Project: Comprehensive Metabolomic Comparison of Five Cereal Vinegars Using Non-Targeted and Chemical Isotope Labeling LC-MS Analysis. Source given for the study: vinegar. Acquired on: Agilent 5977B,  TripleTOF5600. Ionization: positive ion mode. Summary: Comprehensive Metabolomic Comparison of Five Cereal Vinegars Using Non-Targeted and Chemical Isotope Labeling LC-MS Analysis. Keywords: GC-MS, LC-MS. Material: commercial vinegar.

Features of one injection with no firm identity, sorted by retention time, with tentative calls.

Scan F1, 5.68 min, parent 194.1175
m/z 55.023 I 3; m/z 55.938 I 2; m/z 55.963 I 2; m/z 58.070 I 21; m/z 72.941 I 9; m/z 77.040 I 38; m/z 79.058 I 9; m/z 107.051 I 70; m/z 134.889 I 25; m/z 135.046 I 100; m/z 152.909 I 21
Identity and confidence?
Tentative composition C11H16NO2+. The call may need more than this one scan. Much of the strong signal is not assigned to this ion.

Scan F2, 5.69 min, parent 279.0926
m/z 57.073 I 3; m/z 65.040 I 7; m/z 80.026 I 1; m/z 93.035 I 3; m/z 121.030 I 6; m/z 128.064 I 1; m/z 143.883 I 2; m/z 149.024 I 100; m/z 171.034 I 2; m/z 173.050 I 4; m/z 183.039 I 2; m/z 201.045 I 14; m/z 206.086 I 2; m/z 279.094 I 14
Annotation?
The ion is C18H16OP+. Much of the strong signal is not assigned to this ion.

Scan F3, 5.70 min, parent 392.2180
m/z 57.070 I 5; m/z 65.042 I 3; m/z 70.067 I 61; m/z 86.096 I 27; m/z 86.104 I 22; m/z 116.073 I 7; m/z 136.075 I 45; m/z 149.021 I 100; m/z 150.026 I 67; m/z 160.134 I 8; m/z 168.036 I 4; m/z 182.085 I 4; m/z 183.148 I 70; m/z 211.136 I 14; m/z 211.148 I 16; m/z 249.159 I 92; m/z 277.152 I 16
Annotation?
Tentative composition C20H30N3O5+. The call may need more than this one scan.
Peaks:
  57.070 C4H9+
  86.096 C5H12N+
  136.075 C8H10NO+
  160.134 C8H18NO2+
  183.148 C10H19N2O+
  211.136 C15H17N+•
  211.148 C16H19+
  249.159 C14H21N2O2+

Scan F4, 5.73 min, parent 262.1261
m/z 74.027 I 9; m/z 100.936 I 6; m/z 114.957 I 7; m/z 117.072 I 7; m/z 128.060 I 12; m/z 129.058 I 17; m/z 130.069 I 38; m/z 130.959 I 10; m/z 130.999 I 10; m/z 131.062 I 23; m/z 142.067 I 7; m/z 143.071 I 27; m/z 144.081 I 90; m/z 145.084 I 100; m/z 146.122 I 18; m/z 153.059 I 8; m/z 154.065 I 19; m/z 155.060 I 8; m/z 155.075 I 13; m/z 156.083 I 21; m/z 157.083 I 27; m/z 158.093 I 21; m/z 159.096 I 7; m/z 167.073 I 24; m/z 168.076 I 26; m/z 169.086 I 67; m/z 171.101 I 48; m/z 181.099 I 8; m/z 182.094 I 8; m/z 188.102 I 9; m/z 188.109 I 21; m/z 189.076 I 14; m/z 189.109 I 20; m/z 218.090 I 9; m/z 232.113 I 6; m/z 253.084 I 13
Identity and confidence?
The ion is C14H17N2O3+. The selected precursor is its M+1 isotope peak.

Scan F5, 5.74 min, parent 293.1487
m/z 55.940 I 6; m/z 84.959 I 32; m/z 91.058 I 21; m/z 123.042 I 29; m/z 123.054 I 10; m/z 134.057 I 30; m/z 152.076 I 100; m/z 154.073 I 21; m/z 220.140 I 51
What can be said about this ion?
Tentative composition C15H21N2O4+. This scan alone may not settle the call.

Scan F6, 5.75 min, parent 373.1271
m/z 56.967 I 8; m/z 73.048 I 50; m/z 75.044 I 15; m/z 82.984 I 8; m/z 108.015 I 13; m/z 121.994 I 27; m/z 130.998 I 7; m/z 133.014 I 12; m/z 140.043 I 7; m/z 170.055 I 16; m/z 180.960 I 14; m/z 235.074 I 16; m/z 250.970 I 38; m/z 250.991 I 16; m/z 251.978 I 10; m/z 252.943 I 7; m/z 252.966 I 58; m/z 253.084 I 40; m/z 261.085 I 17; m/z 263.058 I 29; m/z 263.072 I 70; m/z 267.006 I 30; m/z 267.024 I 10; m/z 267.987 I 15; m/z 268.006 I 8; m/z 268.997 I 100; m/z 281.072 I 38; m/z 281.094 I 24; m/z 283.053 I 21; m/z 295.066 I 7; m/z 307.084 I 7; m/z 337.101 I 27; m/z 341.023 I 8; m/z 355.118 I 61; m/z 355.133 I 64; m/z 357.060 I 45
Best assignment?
Tentative composition C20H21O7+. This scan alone may not settle the call. Much of the strong signal is not assigned to this ion.

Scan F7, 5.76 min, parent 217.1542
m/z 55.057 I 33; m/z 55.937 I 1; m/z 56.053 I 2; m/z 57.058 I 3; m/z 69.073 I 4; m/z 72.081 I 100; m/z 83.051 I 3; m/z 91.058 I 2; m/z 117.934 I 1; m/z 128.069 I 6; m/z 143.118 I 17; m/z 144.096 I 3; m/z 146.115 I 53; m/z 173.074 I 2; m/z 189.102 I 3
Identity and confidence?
Tentative composition C10H21N2O3+. The call may need more than this one scan.
Peaks:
  72.081 C4H10N+
  143.118 C7H15N2O+

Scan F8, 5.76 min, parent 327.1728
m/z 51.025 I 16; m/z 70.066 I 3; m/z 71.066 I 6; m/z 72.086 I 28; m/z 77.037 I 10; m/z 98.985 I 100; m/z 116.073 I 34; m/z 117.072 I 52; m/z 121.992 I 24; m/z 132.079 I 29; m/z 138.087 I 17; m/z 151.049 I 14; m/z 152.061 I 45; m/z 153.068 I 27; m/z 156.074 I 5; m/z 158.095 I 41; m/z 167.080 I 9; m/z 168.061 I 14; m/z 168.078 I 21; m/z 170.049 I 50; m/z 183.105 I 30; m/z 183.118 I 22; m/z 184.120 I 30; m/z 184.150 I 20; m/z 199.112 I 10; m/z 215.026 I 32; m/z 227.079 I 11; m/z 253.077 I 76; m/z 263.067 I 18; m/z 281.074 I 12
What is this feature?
Tentative composition C15H24N3O5+. The selected precursor is its M+1 isotope peak.

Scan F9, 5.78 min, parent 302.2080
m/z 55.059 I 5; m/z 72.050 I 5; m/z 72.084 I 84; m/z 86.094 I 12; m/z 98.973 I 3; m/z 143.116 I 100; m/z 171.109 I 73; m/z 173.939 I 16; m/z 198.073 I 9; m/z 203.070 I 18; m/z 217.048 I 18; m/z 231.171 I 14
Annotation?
Tentative composition C14H28N3O4+. The call may need more than this one scan. Much of the strong signal is not assigned to this ion.

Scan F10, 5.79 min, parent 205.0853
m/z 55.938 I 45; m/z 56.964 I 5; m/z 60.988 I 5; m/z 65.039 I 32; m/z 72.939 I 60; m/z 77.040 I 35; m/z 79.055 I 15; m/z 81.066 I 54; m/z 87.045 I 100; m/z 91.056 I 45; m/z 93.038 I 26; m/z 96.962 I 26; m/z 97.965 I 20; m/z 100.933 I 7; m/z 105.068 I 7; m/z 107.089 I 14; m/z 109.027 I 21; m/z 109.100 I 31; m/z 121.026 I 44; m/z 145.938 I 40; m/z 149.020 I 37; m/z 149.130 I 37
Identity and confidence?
Tentative composition C12H13O3+. Much of the strong signal is not assigned to this ion.

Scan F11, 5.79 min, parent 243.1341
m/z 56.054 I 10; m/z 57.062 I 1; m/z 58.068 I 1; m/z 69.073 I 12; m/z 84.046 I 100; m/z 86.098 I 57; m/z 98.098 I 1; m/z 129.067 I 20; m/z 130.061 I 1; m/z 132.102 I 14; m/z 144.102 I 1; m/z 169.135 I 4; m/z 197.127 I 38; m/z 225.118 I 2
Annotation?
The ion is C11H19N2O4+. This scan alone may not settle the call.

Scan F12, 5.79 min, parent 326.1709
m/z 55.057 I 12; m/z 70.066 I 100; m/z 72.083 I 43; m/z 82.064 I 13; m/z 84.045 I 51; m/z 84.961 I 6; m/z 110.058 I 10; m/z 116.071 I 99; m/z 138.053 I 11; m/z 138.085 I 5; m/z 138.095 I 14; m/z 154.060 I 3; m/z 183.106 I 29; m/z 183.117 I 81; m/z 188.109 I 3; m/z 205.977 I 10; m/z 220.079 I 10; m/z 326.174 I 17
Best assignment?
Likely formula C15H23N3O5 ([M+H]+, ion C15H24N3O5+).
Peaks:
  70.066 C4H8N+
  82.064 C5H8N+
  84.045 C4H6NO+
  116.071 C5H10NO2+
  183.106 C13H13N+•
  183.117 C14H15+
  326.174 C15H24N3O5+ precursor
Ranked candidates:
  CC(C)C(NC(=O)C1CCC(=O)N1)C(=O)N1CCCC1C(=O)O as [M+H]+ (in silico): 17%
  Glu-Val-Pro, CC(C)C(NC(=O)C(N)CCC(=O)O)C(=O)N1CCCC1C(=O)O as [M+H-H2O]+: 8%
  other: 75%

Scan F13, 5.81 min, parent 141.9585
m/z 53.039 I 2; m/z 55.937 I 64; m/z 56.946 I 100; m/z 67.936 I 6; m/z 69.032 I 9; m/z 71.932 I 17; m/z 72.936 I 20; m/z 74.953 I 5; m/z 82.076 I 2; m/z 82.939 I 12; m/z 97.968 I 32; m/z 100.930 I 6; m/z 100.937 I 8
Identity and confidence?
Reads as inorganic or metal-containing ion.

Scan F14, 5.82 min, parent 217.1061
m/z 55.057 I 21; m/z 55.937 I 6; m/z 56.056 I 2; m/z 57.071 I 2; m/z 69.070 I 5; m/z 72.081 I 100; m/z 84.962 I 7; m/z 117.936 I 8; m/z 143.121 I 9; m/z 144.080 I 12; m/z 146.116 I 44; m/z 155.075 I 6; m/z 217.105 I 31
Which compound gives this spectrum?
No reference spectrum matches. No formula scored well. Fragments with one fitting formula: 72.081 C4H10N+, 69.070 C5H9+.

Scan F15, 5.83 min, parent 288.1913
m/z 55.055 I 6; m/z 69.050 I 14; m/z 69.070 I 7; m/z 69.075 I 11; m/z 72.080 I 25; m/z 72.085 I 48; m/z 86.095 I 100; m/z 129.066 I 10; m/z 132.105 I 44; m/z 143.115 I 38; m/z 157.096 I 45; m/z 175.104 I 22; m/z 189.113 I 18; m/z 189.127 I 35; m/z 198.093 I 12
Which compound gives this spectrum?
The ion is C13H26N3O4+. This scan alone may not settle the call.

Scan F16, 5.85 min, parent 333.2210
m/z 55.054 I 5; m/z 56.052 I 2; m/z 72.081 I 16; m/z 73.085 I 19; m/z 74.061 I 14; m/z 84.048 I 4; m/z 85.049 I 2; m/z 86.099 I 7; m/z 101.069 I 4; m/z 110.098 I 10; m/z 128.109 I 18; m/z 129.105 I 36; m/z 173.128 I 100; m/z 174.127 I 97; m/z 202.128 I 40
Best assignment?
[M+H]+ of C15H29N3O5; a weak lead is Val-Thr-Ile, CCC(C)C(NC(=O)C(NC(=O)C(N)C(C)C)C(C)O)C(=O)O or something close to it. The selected precursor is its M+1 isotope peak.
